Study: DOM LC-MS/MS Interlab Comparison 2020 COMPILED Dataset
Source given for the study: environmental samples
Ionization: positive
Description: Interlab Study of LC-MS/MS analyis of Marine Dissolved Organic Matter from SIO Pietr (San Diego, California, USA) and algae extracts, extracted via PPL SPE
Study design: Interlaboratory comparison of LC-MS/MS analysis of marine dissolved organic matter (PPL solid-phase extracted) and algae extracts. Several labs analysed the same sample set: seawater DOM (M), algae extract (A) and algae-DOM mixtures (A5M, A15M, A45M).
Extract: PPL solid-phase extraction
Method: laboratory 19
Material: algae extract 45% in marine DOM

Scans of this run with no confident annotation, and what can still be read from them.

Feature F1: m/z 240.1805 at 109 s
# Low abundance
222.149 222.076 59.049
# Less abundant
202.078 177.112 [C8H17O4+ loss of C2H9NO] 151.096 [C6H15O4+ from *OCCOCCOCCO] 107.070 [C4H11O3+ from *OCCOCCO]
# Abundant
195.123 [C8H19O5+ loss of C2H7N] 133.086 89.060 [C4H9O2+]
Annotation: Likely 3,6,9,12-Tetraoxatetradecan-1-ol, CCOCCOCCOCCOCCO (C10H22O5, [M+NH4]+).
Candidates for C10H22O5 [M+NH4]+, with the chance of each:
- 3,6,9,12-Tetraoxatetradecan-1-ol, CCOCCOCCOCCOCCO: 72%
- something else: 28%

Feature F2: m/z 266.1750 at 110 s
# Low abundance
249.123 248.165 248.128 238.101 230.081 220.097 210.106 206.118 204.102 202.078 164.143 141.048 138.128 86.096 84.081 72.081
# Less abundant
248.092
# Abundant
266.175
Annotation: Ion formula probably C15H24NO3+. A better scan would help confirm this.

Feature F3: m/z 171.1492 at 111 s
# Low abundance
154.123 [C9H16NO+ loss of NH3] 153.102 153.055 125.096 [C8H13O+ loss of CH6N2] 97.065 [C6H9O+ loss of C3H10N2] 93.070 [C7H9+ loss of C2H10N2O] 69.070 [C5H9+] 57.034 [C3H5O+] 55.054 [C4H7+]
# Less abundant
125.060 111.080 [C7H11O+ loss of C2H8N2] 111.044 89.071 [C3H9N2O+ loss of C6H10] 83.086 [C6H11+ loss of C3H8N2O] 72.044 [C3H6NO+ loss of C6H13N] 46.065 [C2H8N+]
# Abundant
171.149 [precursor] 115.087 [C5H11N2O+ loss of C4H8]
Annotation: Ion C9H19N2O+, likely [M+H]+ of C9H18N2O; structure open.
Candidates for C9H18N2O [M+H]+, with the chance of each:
- 3-Cyclohexyl-1,1-dimethylurea, CN(C)C(=O)NC1CCCCC1: 20%
- N,N,4,4,6-pentamethyl-5,6-dihydro-1,3-oxazin-2-amine, CC1CC(C)(C)N=C(N(C)C)O1: 3%
- something else: 77%

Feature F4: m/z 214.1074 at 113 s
# Less abundant
196.133 196.097 [C10H14NO3+ loss of H2O] 164.107 154.086 [C8H12NO2+ loss of C2H4O2] 150.091 [C9H12NO+ loss of CH2O2 + H2O] 126.055 [C6H8NO2+ loss of C4H8O2] 123.080 105.045 95.085 [C7H11+] 95.049 [C6H7O+] 80.049 [C5H6N+] 74.024 [C2H4NO2+]
# Abundant
214.107 [precursor] 202.078 168.102 [C9H14NO2+ loss of CH2O2] 158.027 141.000 122.096 [C8H12N+ loss of C2H4O4]
Annotation: Tentatively kainic acid, C=C(C)C1CNC(C(=O)O)C1CC(=O)O or a related isomer (C10H15NO4, [M+H]+).
Candidates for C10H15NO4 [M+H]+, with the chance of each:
- kainic acid, C=C(C)C1CNC(C(=O)O)C1CC(=O)O: 30%
- CC1(C)OC(=O)CC2C(C(=O)O)NCC21: 7%
- something else: 63%

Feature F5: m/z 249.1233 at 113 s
# Low abundance
232.097 [C13H14NO3+ loss of NH3] 231.076 205.134 [C12H17N2O+ loss of CO2] 205.097 [C11H13N2O2+ loss of C2H4O] 203.118 [C12H15N2O+ loss of CH2O2] 203.107 203.081 189.091 [C12H13O2+ loss of CH4N2O] 187.123 [C12H15N2+ loss of CH2O3] 181.086 [C10H13O3+ loss of C3H4N2] 161.096 [C11H13O+ loss of C2H4N2O2] 137.096 86.096 [C5H12N+] 72.081 [C4H10N+]
# Less abundant
232.133 231.113 [C13H15N2O2+ loss of H2O] 202.078
# Abundant
249.123 [precursor]
Annotation: Ion formula probably C13H17N2O3+.

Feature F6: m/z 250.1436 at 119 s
# Low abundance
233.092 232.133 [C14H18NO2+ loss of H2O] 232.117 206.118 [C12H16NO2+ loss of C2H4O] 204.138 [C13H18NO+ loss of CH2O2] 204.102 [C12H14NO2+ loss of C2H6O] 202.078 190.123 [C12H16NO+ loss of C2H4O2] 190.086 [C11H12NO2+ loss of C3H8O] 188.107 [C12H14NO+ loss of C2H6O2] 176.107 [C11H14NO+ loss of C3H6O2] 162.091 [C10H12NO+ loss of C4H8O2] 140.071 [C7H10NO2+] 98.060 [C5H8NO+] 84.044 [C4H6NO+] 70.065 [C4H8N+]
# Less abundant
232.097
# Abundant
250.144 [precursor]
Annotation: Composition C14H20NO3+; not identified further.

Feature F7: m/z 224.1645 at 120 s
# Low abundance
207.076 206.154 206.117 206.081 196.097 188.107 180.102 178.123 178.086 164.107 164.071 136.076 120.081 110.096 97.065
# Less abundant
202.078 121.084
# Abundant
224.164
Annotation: Ion formula probably C13H22NO2+. A better scan would help confirm this.

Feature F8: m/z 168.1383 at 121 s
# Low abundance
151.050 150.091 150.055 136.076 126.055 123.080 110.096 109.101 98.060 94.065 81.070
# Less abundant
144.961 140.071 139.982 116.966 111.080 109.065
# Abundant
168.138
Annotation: Ion formula probably C10H18NO+. A better scan would help confirm this.

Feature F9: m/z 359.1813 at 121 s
# Low abundance
341.135 245.128 [C14H17N2O2+] 230.090 203.086 200.116 194.067 186.100 129.102 [C6H13N2O+] 86.096 [C5H12N+] 84.081 [C5H10N+] 72.081 [C4H10N+] 70.065 [C4H8N+]
# Less abundant
344.158 [C15H24N2O7+•] 300.168 [C14H24N2O5+•] 271.129 [C12H19N2O5+ loss of C4H8O2] 227.139 [C11H19N2O3+] 202.078
# Abundant
359.181 [precursor]
Annotation: Ion C16H27N2O7+, likely [M+H]+ of C16H26N2O7; structure open.

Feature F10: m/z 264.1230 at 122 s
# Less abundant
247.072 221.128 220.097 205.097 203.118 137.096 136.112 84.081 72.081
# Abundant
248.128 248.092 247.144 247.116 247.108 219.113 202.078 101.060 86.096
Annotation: Composition C14H18NO4+; not identified further. A better scan would help confirm this. Much of the strong signal is not assigned to this ion.

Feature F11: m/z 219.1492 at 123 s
# Low abundance
202.078 201.091 191.118 [C11H15N2O+ loss of C2H4] 191.070 191.059 174.091 [C11H12NO+ loss of C2H7N] 173.096 [C12H13O+ loss of CH6N2] 173.060 159.117 [C12H15+ loss of CH4N2O] 157.086 129.055 125.060 111.044 97.065 [C6H9O+] 87.044 59.049 [C3H7O+]
# Less abundant
160.076 [C10H10NO+ loss of C3H9N]
# Abundant
219.149 [precursor]
Annotation: Ion C13H19N2O+, likely [M+H]+ of C13H18N2O; structure open.

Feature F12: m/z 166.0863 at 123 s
# Low abundance
149.071 148.076 [C9H10NO+ loss of H2O] 142.978 142.967 140.071 [C7H10NO2+ loss of C2H2] 138.091 [C8H12NO+ loss of CO] 138.055 [C7H8NO2+ loss of C2H4] 134.060 [C8H8NO+ loss of CH4O] 124.076 [C7H10NO+ loss of C2H2O] 122.060 [C7H8NO+ loss of C2H4O] 121.065 [C8H9O+ loss of CH3NO] 120.044 [C7H6NO+ loss of C2H6O] 84.960
# Less abundant
151.063 [C8H9NO2+•] 123.068 120.081 [C8H10N+ loss of CH2O2]
# Abundant
166.086 [precursor] 148.112
Annotation: Composition C9H12NO2+; not identified further.

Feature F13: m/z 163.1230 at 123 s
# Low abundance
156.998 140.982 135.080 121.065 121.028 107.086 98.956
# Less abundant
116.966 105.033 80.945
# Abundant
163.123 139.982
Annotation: Composition C10H15N2+; not identified further. Another ion of the same compound would help confirm this.

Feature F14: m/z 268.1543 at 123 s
# Low abundance
250.144 [C14H20NO3+ loss of H2O] 250.125 250.107 250.071 232.097 222.149 [C13H20NO2+ loss of CH2O2] 222.112 [C12H16NO3+ loss of C2H6O] 222.076 211.071 208.133 [C12H18NO2+ loss of C2H4O2] 204.138 [C13H18NO+ loss of CH2O2 + H2O] 202.078 194.081 [C10H12NO3+ loss of C4H10O] 100.076 [C5H10NO+] 86.096 [C5H12N+] 84.081 [C5H10N+] 70.065 [C4H8N+]
# Abundant
268.154 [precursor]
Annotation: Ion formula probably C14H22NO4+.

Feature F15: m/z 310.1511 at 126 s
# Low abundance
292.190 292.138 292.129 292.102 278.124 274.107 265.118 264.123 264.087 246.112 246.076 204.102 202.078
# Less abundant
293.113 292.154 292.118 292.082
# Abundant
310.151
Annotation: Reads as calcium adduct ion (CaC15H28NOS+).
